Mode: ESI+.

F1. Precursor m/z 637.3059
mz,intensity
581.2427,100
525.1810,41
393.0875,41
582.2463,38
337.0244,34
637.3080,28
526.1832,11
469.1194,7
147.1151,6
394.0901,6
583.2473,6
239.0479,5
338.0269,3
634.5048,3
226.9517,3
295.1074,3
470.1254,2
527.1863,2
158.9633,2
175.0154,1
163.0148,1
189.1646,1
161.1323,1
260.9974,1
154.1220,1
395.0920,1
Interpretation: Tentative composition C33H51O8P2+. Confidence 0.58. Observed at 491 s.
Ranked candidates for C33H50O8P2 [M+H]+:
CC(C)(C)c1ccc(OP2(=O)OCC3(CO2)COP(=O)(Oc2ccc(C(C)(C)C)cc2C(C)(C)C)OC3)c(C(C)(C)C)c1, p=0.47
none of these, p=0.53
Peak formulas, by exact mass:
m/z 239.0479 C11H12O4P+
m/z 337.0244 C11H15O8P2+
m/z 393.0875 C15H23O8P2+
m/z 469.1194 C21H27O8P2+
m/z 525.1810 C25H35O8P2+
m/z 581.2427 C29H43O8P2+ (loss of C4H8)
m/z 637.3080 C33H51O8P2+ (precursor)

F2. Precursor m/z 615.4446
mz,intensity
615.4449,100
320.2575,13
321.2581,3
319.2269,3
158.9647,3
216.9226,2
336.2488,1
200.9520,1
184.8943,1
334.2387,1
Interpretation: Reads as siloxane background ion. This scan alone may not settle the call. Confidence 0.93. Observed at 532 s.

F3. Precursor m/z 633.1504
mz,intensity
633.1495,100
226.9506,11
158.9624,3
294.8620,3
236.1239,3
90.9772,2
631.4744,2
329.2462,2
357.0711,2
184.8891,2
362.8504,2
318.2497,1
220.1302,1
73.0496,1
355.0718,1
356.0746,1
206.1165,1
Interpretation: Tentative composition C33H31Cl2N4O3S+. This scan alone may not settle the call. Observed at 534 s.

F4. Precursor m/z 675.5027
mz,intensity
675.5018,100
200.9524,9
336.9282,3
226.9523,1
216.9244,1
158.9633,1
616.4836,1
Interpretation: Reads as inorganic or metal-containing ion. Confidence 0.80. Observed at 540 s.

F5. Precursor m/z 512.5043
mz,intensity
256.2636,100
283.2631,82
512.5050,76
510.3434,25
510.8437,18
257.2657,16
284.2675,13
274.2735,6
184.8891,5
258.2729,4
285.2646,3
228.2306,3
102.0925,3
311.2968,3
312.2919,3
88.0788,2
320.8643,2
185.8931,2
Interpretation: Ion formula C32H66NO3+; adduct and structure open. This scan alone may not settle the call. Confidence 0.96. Observed at 542 s.
Peak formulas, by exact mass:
m/z 256.2636 C16H34NO+
m/z 274.2735 C16H36NO2+
m/z 283.2631 C18H35O2+
m/z 512.5050 C32H66NO3+ (precursor)

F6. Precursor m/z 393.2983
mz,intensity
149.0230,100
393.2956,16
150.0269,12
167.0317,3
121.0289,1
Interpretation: C22H42NaO4+; most likely C22H42O4 as [M+Na]+. No structure assigned. Observed at 545 s.

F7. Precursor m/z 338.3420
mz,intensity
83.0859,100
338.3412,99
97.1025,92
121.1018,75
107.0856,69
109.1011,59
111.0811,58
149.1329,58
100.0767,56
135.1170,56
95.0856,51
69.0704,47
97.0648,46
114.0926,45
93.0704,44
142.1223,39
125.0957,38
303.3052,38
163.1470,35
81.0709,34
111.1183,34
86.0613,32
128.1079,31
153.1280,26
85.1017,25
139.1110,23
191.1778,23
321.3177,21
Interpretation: Tentatively the lipid FA 22:1 amide (C22H43NO, [M+H]+). Confidence 0.50. Observed at 550 s.
Peak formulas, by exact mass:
m/z 69.0704 C5H9+
m/z 83.0859 C6H11+
m/z 85.1017 C6H13+
m/z 93.0704 C7H9+
m/z 95.0856 C7H11+
m/z 97.0648 C6H9O+
m/z 100.0767 C5H10NO+
m/z 107.0856 C8H11+
m/z 109.1011 C8H13+
m/z 111.0811 C7H11O+
m/z 121.1018 C9H13+
m/z 125.0957 C8H13O+
m/z 128.1079 C7H14NO+
m/z 135.1170 C10H15+
m/z 139.1110 C9H15O+
m/z 142.1223 C8H16NO+
m/z 149.1329 C11H17+
m/z 153.1280 C10H17O+
m/z 303.3052 C22H39+ (loss of H2O + NH3)
m/z 338.3412 C22H44NO+ (precursor)

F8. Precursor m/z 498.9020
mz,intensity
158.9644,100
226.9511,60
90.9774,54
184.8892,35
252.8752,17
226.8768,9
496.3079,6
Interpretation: Reads as salt cluster ion (C7H3O10F6Na6+). Confidence 0.96. Observed at 551 s.

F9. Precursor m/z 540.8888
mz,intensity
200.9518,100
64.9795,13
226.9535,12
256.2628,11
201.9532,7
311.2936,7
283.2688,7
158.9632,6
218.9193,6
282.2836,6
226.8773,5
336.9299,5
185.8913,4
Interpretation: Reads as inorganic or metal-containing ion. Confidence 0.80. Observed at 559 s.

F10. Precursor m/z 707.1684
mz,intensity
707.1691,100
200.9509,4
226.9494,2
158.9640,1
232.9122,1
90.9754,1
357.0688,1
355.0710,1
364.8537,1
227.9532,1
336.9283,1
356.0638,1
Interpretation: Reads as siloxane background ion. This scan alone may not settle the call. Confidence 0.93. Observed at 562 s.

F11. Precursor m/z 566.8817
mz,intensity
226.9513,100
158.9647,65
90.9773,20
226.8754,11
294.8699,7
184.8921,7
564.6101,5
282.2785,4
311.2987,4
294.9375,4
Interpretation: Reads as inorganic or metal-containing ion. Confidence 0.80. Observed at 566 s.

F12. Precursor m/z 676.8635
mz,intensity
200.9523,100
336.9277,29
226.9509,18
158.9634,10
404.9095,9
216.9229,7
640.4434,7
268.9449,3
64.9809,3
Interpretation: Reads as inorganic or metal-containing ion. Confidence 0.80. Observed at 572 s.

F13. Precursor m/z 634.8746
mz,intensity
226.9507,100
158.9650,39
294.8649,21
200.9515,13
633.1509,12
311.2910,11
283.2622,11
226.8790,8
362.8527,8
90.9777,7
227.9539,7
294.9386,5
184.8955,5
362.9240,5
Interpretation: Reads as inorganic or metal-containing ion. Confidence 0.80. Observed at 573 s.

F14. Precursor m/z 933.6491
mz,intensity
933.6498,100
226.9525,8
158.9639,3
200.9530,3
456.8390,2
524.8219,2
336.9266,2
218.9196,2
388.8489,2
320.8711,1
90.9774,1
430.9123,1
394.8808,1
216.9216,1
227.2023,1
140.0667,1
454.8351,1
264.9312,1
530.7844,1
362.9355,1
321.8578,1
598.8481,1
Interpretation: Tentative composition C48H94NaO15+. This ion alone may not settle the call. Observed at 575 s.

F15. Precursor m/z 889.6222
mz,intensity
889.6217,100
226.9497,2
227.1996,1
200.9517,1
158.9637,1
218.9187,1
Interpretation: Tentative composition C46H90NaO14+. This scan alone may not settle the call. Observed at 576 s.

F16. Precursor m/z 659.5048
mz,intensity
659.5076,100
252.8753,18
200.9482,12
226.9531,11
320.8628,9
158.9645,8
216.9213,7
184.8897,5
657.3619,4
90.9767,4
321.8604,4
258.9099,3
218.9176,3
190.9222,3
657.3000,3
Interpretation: Reads as inorganic or metal-containing ion. Confidence 0.80. Observed at 577 s.

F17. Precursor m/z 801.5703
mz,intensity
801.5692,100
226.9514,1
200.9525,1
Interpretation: Tentative composition C42H82NaO12+. This ion alone may not settle the call. Observed at 581 s.

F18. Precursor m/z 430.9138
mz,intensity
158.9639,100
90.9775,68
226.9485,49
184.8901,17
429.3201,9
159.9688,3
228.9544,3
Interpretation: Reads as salt cluster ion (C6H6O12Na7+). Confidence 0.84. Observed at 582 s.

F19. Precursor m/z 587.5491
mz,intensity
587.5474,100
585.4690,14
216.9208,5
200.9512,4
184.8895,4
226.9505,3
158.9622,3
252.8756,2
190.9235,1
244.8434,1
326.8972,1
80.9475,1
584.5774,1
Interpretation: Reads as inorganic or metal-containing ion. Confidence 0.80. Observed at 582 s.

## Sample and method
Source given for the study: Marine Sediment
Instrument: impact
Study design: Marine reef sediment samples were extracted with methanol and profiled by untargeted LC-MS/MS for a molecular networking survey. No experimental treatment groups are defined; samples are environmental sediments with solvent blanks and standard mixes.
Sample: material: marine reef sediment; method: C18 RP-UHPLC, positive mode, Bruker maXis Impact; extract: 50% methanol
Study: SEED Sediment Samples Dec 2018
